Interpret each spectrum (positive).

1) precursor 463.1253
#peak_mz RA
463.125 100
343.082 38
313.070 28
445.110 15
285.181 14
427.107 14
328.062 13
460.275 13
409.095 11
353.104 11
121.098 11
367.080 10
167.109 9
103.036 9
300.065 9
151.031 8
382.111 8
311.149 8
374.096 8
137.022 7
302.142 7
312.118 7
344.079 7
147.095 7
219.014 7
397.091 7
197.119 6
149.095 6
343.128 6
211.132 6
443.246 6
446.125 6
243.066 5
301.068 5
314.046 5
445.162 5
Ion formula C22H23O11+; adduct and structure open. Elutes at 145 s.

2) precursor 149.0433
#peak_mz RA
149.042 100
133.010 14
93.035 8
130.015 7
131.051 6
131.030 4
Ion formula probably C5H9O5+. This scan alone may not settle the call. Elutes at 144 s.

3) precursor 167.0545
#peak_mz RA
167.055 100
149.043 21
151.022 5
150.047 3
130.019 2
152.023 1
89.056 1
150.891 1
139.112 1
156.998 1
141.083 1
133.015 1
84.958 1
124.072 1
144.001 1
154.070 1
C5H11O6+; most likely C5H10O6 as [M+H]+. No structure assigned. This scan alone may not settle the call. Elutes at 144 s.
Assigned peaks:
- 167.055 = C5H11O6+ precursor
- 151.022 = C4H7O6+
- 149.043 = C5H9O5+
Candidates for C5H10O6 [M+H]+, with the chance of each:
- Xylonic acid, O=C(O)C(O)C(O)C(O)CO 24%
- Xylan,Birch, OC1OC(O)C(O)C(O)C1O 5%
- none of these 71%

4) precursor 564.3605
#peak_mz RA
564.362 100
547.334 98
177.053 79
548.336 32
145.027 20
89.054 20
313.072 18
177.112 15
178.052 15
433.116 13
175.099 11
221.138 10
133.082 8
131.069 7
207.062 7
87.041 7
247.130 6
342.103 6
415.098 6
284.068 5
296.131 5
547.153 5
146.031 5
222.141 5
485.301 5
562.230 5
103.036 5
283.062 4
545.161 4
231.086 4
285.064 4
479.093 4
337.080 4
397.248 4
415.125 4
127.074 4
[M+NH4]+ of C24H50O13, probably dodecaethylene glycol, OCCOCCOCCOCCOCCOCCOCCOCCOCCOCCOCCOCCO. This scan alone may not settle the call. Elutes at 144 s.
Assigned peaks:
- 564.362 = C24H54NO13+ precursor
- 547.334 = C24H51O13+
- 296.131 = C11H22NO8+
- 247.130 = C15H19O3+
- 231.086 = C10H15O6+
- 221.138 = C10H21O5+ (*CCOCCOCCOCCOCCO)
- 177.112 = C8H17O4+ (*CCOCCOCCOCCO)
- 177.053 = C10H9O3+
- 145.027 = C9H5O2+
- 131.069 = C6H11O3+
Candidates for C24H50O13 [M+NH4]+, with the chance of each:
- dodecaethylene glycol, OCCOCCOCCOCCOCCOCCOCCOCCOCCOCCOCCOCCO 78%
- none of these 22%

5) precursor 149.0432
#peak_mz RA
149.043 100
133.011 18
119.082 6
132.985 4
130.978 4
Ion formula probably C4H6N4NaO+. This scan alone may not settle the call. Elutes at 143 s.

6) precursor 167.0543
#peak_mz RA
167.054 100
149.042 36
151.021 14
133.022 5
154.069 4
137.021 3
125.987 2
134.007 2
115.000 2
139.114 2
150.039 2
Ion formula probably C5H11O6+. This scan alone may not settle the call. Elutes at 142 s.

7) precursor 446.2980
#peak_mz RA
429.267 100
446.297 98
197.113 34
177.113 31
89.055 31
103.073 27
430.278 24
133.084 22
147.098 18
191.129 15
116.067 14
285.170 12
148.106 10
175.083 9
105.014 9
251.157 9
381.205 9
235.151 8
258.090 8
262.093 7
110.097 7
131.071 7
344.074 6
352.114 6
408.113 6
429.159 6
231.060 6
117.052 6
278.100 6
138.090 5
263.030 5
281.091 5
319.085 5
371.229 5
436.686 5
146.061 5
Ion formula C19H44NO10+; adduct and structure open. This scan alone may not settle the call. Elutes at 143 s.

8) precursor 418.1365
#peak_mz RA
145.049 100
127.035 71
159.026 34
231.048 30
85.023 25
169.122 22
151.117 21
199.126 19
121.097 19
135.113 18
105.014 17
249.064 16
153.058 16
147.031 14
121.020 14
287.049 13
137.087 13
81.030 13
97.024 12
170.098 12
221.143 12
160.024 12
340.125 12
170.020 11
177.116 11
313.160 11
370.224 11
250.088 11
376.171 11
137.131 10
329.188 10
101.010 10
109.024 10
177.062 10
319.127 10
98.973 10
Ion formula probably C17H24NO11+. This scan alone may not settle the call. Some main peaks are unassigned, so the spectrum may be mixed. Elutes at 145 s.

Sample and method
Sample origin: Citrus sinensis
Acquired on: maXis 4G
Sample metadata: extract: ethanol (100%); material: leaf
Title: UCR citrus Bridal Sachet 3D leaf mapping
